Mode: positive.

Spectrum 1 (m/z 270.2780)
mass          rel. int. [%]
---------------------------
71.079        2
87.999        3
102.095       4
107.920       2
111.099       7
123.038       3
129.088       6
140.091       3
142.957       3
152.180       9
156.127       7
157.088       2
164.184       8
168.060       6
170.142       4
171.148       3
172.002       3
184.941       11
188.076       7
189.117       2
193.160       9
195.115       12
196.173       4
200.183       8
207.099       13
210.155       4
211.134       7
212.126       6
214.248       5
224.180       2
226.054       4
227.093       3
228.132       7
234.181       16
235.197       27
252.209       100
Ion formula probably C17H36NO+. Much of the strong signal is not assigned to this ion. Retention time: 30.1 min.

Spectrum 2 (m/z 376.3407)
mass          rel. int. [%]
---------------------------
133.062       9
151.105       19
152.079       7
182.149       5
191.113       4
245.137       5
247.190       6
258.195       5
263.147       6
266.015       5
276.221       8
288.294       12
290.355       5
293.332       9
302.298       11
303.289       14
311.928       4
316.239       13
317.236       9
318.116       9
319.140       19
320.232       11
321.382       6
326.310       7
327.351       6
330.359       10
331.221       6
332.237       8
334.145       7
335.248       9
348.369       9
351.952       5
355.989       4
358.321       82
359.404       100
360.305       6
Fragment formulas: 303.289 C18H39O3+, 247.190 C13H27O4+. Ion formula probably C21H46NO4+. Much of the strong signal is not assigned to this ion. Retention time: 30.7 min.

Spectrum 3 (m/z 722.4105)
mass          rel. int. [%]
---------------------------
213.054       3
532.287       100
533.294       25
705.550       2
Ion formula probably C42H57N3NaO6+. This scan alone may not settle the call. Retention time: 30.3 min.

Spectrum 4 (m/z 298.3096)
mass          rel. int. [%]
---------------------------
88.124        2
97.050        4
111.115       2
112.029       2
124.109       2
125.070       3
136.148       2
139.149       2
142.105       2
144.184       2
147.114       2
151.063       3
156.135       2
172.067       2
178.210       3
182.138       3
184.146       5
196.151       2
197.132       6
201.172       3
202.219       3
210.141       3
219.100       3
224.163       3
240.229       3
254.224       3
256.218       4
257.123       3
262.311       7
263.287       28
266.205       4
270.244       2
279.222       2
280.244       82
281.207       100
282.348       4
Ion formula probably C19H40NO+. Much of the strong signal is not assigned to this ion. Retention time: 30.0 min.

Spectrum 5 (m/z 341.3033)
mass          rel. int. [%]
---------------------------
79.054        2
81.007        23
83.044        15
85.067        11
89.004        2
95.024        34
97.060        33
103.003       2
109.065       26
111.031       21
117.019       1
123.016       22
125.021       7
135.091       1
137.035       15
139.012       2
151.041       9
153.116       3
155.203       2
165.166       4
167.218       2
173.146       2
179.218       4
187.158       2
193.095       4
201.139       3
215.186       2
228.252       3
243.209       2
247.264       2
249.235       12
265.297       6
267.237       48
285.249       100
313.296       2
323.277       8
Ion formula probably C21H41O3+. This scan alone may not settle the call. Much of the strong signal is not assigned to this ion. Retention time: 30.6 min.

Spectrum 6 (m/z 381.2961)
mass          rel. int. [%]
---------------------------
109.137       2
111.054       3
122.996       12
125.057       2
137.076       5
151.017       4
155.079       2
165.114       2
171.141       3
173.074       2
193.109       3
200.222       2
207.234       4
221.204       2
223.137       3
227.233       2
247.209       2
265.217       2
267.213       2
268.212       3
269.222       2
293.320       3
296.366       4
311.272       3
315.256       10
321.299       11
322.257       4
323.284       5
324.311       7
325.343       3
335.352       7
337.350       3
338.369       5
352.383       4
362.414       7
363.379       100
Ion formula probably C21H42NaO4+. Another ion of the same compound would help confirm this. Retention time: 30.5 min.

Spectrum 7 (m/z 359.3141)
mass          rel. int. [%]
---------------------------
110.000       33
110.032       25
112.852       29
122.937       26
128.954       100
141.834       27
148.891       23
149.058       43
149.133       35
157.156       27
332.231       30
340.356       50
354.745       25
Ion formula probably C21H43O4+. This scan alone may not settle the call. Retention time: 30.7 min.

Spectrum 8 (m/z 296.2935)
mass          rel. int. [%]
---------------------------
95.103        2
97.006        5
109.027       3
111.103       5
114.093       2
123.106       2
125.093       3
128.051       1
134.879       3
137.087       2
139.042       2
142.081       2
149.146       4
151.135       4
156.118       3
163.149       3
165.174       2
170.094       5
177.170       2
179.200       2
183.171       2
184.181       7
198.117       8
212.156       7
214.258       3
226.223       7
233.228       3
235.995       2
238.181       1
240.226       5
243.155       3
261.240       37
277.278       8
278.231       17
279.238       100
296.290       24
Ion formula probably C19H38NO+. This scan alone may not settle the call. Much of the strong signal is not assigned to this ion. Retention time: 30.0 min.

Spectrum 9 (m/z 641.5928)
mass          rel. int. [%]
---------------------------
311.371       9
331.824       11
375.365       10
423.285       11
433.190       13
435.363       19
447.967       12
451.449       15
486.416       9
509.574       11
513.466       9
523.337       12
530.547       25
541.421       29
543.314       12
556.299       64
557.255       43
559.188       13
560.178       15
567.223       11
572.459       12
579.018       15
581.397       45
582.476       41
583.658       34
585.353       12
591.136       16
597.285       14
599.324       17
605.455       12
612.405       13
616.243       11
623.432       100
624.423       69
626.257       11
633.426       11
Ion formula probably C40H78N2NaO2+. Another ion of the same compound would help confirm this. Much of the strong signal is not assigned to this ion. Retention time: 30.2 min.

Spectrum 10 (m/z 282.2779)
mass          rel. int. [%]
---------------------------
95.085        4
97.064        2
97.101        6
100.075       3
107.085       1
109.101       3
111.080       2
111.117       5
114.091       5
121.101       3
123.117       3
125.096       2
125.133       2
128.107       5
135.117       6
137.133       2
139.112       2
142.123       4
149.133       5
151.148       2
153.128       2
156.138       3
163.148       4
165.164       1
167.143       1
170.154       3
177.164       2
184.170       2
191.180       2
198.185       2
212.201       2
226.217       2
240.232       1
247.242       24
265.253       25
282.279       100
Tentatively the lipid FA 18:1 amide (C18H35NO, [M+H]+). Estimated probability 0.61. Retention time: 30.6 min.

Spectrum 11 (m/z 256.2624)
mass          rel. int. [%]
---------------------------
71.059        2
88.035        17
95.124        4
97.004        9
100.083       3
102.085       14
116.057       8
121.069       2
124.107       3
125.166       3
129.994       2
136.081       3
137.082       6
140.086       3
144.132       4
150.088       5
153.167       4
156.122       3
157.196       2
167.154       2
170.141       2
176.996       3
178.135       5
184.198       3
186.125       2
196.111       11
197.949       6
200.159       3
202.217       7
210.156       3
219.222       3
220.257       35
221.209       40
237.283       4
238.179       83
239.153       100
Ion formula probably C16H34NO+. Much of the strong signal is not assigned to this ion. Retention time: 30.2 min.

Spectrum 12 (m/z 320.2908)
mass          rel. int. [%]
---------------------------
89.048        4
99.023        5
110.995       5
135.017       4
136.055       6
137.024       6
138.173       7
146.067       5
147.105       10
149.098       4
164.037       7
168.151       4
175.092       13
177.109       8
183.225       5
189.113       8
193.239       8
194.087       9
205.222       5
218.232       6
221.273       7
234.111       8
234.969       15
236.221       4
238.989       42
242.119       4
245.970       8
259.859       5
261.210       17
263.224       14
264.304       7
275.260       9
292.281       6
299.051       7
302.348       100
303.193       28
Ion formula probably C19H39NNaO+. Another ion of the same compound would help confirm this. Much of the strong signal is not assigned to this ion. Retention time: 30.7 min.

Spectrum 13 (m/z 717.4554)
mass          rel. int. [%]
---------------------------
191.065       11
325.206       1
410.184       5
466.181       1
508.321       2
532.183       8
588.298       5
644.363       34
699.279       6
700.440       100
Ion formula probably C42H61N4O6+. This scan alone may not settle the call. Much of the strong signal is not assigned to this ion. Retention time: 30.3 min.

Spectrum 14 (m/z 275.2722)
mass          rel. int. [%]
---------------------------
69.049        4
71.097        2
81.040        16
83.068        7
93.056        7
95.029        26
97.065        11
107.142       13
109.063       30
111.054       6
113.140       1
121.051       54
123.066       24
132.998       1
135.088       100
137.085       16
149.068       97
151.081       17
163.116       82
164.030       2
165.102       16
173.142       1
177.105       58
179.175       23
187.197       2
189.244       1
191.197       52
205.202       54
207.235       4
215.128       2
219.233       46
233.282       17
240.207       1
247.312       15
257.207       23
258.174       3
Ion formula C20H35+; adduct and structure open. This scan alone may not settle the call. Much of the strong signal is not assigned to this ion. Retention time: 30.3 min.

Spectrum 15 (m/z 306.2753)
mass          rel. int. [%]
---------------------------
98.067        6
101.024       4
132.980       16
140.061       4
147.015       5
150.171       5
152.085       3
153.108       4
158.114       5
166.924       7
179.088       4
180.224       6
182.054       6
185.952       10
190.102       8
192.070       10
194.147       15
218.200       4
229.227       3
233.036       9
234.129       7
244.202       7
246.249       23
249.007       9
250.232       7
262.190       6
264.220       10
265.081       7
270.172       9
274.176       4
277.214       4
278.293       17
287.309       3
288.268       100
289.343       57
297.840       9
Ion formula probably C18H37NNaO+. Another ion of the same compound would help confirm this. Much of the strong signal is not assigned to this ion. Retention time: 30.6 min.

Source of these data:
Organism or sample type: Homo sapiens
Mass spectrometer: LTQ Orbitrap Velos
Treatment: MERS-CoV delta16 mutant infection
Method: lipidomics, positive mode
Time: 12 hours
Material: Calu-3 2B4 cells
Data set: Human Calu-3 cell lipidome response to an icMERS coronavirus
